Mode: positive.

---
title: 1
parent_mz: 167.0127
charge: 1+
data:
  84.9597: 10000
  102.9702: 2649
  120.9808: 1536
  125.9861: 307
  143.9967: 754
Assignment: Reads as inorganic or metal-containing ion. Confidence 0.80. RT 386 s.

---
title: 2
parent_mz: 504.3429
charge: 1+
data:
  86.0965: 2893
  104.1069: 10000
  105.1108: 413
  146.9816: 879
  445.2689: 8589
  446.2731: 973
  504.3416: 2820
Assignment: A weak lead: LPC O-16:0, C24H52NO6P, [M+Na]+. Confidence 0.64. RT 387 s.
Fragment ions: 504.3416: C24H52NNaO6P+ (precursor); 445.2689: C21H43NaO6P+ (loss of C3H9N); 146.9816: C2H5NaO4P+; 104.1069: C5H14NO+; 86.0965: C5H12N+

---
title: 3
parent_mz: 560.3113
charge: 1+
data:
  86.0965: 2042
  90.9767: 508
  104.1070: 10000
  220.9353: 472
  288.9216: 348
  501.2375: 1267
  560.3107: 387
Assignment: Likely the lipid LPC 18:1 (C26H52NO7P, [M+K]+). Confidence 0.89. RT 387 s.
Fragment ions: 560.3107: C26H52KNO7P+ (precursor); 501.2375: C23H43KO7P+ (loss of C3H9N); 104.1070: C5H14NO+; 86.0965: C5H12N+

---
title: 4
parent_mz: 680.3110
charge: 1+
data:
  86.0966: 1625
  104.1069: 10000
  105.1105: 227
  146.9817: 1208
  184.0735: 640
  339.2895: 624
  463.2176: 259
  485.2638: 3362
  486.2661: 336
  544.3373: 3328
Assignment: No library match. No formula scored well. By mass alone: 104.1069 C5H14NO+, 86.0966 C5H12N+. Often a marker: 104.1069 (choline); isomers are possible. RT 388 s.

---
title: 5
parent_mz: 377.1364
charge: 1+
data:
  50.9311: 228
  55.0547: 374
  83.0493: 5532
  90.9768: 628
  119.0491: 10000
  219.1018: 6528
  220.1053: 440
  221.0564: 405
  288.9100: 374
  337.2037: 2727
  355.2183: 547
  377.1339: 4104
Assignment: Tentative composition C21H22NaO5+. Likely class: Benzene and substituted derivatives. Confidence 0.59. RT 388 s.
Fragment ions: 377.1339: C21H22NaO5+ (precursor); 221.0564: C13H10NaO2+; 219.1018: C13H15O3+; 119.0491: C8H7O+; 83.0493: C5H7O+

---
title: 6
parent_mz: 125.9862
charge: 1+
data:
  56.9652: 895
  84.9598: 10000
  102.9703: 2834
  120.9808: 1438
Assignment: Probably not a sample metabolite as such: calcium adduct ion, CaC3H4NO2+. Confidence 0.65. RT 389 s.

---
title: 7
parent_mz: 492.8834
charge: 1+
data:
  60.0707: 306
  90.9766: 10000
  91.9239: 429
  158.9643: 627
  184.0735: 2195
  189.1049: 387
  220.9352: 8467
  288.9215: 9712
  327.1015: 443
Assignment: Reads as inorganic or metal-containing ion. Confidence 0.80. RT 389 s.

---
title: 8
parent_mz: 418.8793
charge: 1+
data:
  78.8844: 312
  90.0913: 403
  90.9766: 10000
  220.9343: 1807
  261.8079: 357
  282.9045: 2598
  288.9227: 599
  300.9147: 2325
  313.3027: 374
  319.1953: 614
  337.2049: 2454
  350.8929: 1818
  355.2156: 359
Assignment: Reads as inorganic or metal-containing ion. Confidence 0.80. RT 390 s.

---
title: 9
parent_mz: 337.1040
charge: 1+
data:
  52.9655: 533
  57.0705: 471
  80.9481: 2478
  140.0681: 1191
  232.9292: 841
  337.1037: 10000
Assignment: Tentative composition C18H18NaO5+. Another ion of the same compound would help confirm this. RT 390 s.

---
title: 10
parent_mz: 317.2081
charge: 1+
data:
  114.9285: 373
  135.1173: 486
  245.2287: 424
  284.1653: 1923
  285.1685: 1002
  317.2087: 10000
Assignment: The ion is C18H30NaO3+. Another ion of the same compound would help confirm this. RT 391 s.

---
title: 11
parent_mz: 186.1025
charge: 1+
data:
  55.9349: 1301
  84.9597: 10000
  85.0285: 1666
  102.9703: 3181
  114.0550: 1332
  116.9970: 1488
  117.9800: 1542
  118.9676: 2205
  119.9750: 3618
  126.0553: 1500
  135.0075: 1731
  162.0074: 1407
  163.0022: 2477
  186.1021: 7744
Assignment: Reads as inorganic or metal-containing ion. A better scan would help confirm this. Confidence 0.78. RT 391 s.

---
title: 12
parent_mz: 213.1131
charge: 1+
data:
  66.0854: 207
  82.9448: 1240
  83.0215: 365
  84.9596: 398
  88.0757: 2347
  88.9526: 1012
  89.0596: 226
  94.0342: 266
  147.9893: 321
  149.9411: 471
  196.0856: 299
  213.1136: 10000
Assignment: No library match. No formula scored well. Mass differences fit NH3 to 196.0856. By mass alone: 89.0596 C4H9O2+, 88.0757 C4H10NO+. RT 391 s.

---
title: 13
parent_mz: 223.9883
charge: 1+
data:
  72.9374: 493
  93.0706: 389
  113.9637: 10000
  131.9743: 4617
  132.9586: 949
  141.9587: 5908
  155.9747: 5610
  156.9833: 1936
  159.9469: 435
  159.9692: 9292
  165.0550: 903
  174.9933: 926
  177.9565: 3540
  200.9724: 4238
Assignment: Reads as inorganic or metal-containing ion. Confidence 0.80. RT 392 s.

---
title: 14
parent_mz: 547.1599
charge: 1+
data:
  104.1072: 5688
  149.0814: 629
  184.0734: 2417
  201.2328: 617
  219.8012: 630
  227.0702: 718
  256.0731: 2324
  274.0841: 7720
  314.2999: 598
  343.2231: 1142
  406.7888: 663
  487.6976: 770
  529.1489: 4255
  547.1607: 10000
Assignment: The ion at 274.0841 would be the monomer if this is a proton-bound dimer. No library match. No formula scored well. Mass differences fit H2O to 529.1489. By mass alone: 104.1072 C5H14NO+. Often a marker: 104.1072 (choline); isomers are possible. RT 394 s.

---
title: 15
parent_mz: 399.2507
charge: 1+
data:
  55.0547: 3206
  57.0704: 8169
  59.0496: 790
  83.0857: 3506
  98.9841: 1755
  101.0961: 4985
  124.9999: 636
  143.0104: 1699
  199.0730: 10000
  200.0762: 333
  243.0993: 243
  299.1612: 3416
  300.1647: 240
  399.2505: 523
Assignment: Likely Tri(butoxyethyl)phosphate, CCCCOCCOP(=O)(OCCOCCCC)OCCOCCCC (C18H39O7P, [M+H]+). Confidence 0.86. RT 394 s.
Fragment ions: 399.2505: C18H40O7P+ (precursor); 299.1612: C12H28O6P+ from *OP(=O)(OCCOCCCC)OCCOCCCC; 199.0730: C6H16O5P+; 143.0104: C2H8O5P+; 124.9999: C2H6O4P+; 101.0961: C6H13O+ from *CCOCCCC; 98.9841: H4O4P+; 83.0857: C6H11+; 59.0496: C3H7O+; 57.0704: C4H9+ from *CCCC; 55.0547: C4H7+
Ranked candidates for C18H39O7P [M+H]+: Tri(butoxyethyl)phosphate, CCCCOCCOP(=O)(OCCOCCCC)OCCOCCCC 0.86; not listed 0.14

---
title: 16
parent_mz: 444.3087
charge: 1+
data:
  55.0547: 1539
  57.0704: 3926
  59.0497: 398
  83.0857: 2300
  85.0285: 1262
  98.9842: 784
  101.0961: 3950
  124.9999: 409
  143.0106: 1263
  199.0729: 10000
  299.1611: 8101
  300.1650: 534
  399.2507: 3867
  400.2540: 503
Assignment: C20H47NO7P+; most likely C20H43O7P as [M+NH4]+. No structure assigned. Confidence 0.88. RT 395 s.
Fragment ions: 399.2507: C18H40O7P+ (loss of C2H7N); 299.1611: C12H28O6P+; 199.0729: C6H16O5P+; 143.0106: C2H8O5P+; 124.9999: C2H6O4P+; 101.0961: C6H13O+; 98.9842: H4O4P+; 85.0285: C4H5O2+; 83.0857: C6H11+; 57.0704: C4H9+; 55.0547: C4H7+

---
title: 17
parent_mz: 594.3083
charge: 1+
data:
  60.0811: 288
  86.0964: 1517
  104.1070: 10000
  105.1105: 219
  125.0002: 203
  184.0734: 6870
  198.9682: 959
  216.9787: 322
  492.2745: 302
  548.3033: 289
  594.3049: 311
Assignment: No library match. No formula scored well. By mass alone: 104.1070 C5H14NO+, 86.0964 C5H12N+. Often a marker: 104.1070 (choline); isomers are possible. RT 395 s.

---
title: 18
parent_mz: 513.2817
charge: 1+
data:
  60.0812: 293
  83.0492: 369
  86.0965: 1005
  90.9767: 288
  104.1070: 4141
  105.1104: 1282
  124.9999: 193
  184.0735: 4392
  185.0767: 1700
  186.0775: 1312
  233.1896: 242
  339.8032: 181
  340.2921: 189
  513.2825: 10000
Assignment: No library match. No formula scored well. By mass alone: 104.1070 C5H14NO+, 86.0965 C5H12N+, 83.0492 C5H7O+, 60.0812 C3H10N+. Often a marker: 104.1070 (choline); isomers are possible. RT 396 s.

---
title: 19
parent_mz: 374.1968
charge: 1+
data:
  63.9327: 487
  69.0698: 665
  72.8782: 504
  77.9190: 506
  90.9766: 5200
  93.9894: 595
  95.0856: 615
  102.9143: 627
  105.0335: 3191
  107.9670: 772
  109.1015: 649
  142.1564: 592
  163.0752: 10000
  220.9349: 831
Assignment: C21H28NO5+; most likely C21H24O5 as [M+NH4]+. No structure assigned. Confidence 0.84. RT 396 s.
Fragment ions: 163.0752: C10H11O2+; 109.1015: C8H13+; 105.0335: C7H5O+; 95.0856: C7H11+; 69.0698: C5H9+
Ranked candidates for C21H24O5 [M+NH4]+: CC(COC(C)C(C)OC(=O)c1ccccc1)OC(=O)c1ccccc1 (in silico) 0.16; not listed 0.84

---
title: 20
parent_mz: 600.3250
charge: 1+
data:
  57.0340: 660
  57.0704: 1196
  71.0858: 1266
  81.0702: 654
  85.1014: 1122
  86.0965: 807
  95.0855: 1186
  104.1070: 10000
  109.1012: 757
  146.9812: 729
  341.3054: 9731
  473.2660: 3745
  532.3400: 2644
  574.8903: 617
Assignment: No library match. No formula scored well. By mass alone: 109.1012 C8H13+, 104.1070 C5H14NO+, 95.0855 C7H11+, 86.0965 C5H12N+, 85.1014 C6H13+, 81.0702 C6H9+, 71.0858 C5H11+, 57.0704 C4H9+, 57.0340 C3H5O+. Often a marker: 104.1070 (choline); isomers are possible. RT 397 s.

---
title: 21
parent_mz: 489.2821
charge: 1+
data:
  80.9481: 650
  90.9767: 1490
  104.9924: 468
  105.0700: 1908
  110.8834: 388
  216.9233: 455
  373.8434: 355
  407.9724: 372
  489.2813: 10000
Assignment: The ion is C26H42NaO7+. Another ion of the same compound would help confirm this. RT 397 s.

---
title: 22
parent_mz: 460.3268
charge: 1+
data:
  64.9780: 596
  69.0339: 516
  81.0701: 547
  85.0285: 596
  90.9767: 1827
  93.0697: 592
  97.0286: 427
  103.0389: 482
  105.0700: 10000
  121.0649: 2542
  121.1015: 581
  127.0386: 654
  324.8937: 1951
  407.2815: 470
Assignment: C24H46NO7+; most likely C24H42O7 as [M+NH4]+. No structure assigned. A better scan would help confirm this. Confidence 0.90. RT 397 s.
Fragment ions: 127.0386: C6H7O3+; 121.1015: C9H13+; 121.0649: C8H9O+; 105.0700: C8H9+; 103.0389: C4H7O3+; 97.0286: C5H5O2+; 93.0697: C7H9+; 85.0285: C4H5O2+; 81.0701: C6H9+; 69.0339: C4H5O+

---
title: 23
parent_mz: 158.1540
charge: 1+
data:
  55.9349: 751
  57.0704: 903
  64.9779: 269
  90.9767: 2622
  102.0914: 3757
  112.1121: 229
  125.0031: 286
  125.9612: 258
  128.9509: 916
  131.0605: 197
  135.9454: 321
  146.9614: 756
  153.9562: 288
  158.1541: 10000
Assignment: C9H20NO+; most likely C9H19NO as [M+H]+. No structure assigned. RT 398 s.

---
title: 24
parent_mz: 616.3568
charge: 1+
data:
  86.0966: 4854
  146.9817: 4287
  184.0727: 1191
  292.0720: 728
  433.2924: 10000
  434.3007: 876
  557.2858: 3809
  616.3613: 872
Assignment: A weak lead: PC 21:1;O, C29H56NO9P, [M+Na]+. Confidence 0.58. RT 399 s.
Fragment ions: 616.3613: C29H56NNaO9P+ (precursor); 557.2858: C26H47NaO9P+ (loss of C3H9N); 434.3007: C20H46NNaO5P+; 433.2924: C24H42NaO5+; 146.9817: C2H5NaO4P+; 86.0966: C5H12N+

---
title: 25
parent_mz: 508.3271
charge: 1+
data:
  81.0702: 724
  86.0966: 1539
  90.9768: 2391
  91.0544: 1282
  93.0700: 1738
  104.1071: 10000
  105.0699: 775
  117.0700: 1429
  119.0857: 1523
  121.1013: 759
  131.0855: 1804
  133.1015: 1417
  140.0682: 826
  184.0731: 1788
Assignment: Tentative composition C28H46NO7+. A better scan would help confirm this. Confidence 0.85. RT 400 s.
Fragment ions: 184.0731: C9H12O4+•; 133.1015: C10H13+; 131.0855: C10H11+; 121.1013: C9H13+; 119.0857: C9H11+; 117.0700: C9H9+; 105.0699: C8H9+; 104.1071: C5H14NO+; 93.0700: C7H9+; 91.0544: C7H7+; 86.0966: C5H12N+; 81.0702: C6H9+

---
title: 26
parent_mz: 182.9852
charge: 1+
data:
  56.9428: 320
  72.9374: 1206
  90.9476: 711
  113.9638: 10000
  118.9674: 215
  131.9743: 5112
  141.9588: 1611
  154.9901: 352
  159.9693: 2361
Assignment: Reads as inorganic or metal-containing ion. Confidence 0.80. RT 401 s.

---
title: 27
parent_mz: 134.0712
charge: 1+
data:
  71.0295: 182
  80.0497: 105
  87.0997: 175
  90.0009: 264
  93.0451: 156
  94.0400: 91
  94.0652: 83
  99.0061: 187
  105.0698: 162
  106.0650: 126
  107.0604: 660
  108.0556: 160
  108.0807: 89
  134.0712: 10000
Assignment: C7H8N3+; most likely C7H7N3 as [M+H]+. No structure assigned. Confidence 0.85. RT 401 s.
Fragment ions: 134.0712: C7H8N3+ (precursor); 108.0556: C5H6N3+ (loss of C2H2); 107.0604: C6H7N2+ (loss of HCN); 94.0652: C6H8N+ (loss of CN2); 94.0400: C4H4N3+ (loss of C3H4); 93.0451: C5H5N2+ (loss of C2H3N); 80.0497: C5H6N+ (loss of C2H2N2)

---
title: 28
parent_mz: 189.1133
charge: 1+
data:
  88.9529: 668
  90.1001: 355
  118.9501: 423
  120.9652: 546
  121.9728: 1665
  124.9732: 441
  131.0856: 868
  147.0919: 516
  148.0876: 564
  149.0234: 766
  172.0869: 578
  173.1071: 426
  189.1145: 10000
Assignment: Reads as inorganic or metal-containing ion. A better scan would help confirm this. Confidence 0.78. RT 401 s.

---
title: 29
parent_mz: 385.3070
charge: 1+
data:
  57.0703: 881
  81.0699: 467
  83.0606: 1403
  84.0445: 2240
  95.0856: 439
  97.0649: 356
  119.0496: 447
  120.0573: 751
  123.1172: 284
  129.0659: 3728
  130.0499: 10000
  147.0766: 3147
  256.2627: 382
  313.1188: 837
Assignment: [M+H]+ of C21H40N2O4; probably Gln-C16:0, CCCCCCCCCCCCCCCC(=O)NC(CCC(N)=O)C(=O)O or a near isomer. Confidence 0.89. RT 402 s.
Fragment ions: 147.0766: C5H11N2O3+; 130.0499: C5H8NO3+; 129.0659: C5H9N2O2+; 119.0496: C8H7O+; 95.0856: C7H11+; 84.0445: C4H6NO+; 83.0606: C4H7N2+; 81.0699: C6H9+; 57.0703: C4H9+
Ranked candidates for C21H40N2O4 [M+H]+: Gln-C16:0, CCCCCCCCCCCCCCCC(=O)NC(CCC(N)=O)C(=O)O 0.89; not listed 0.11
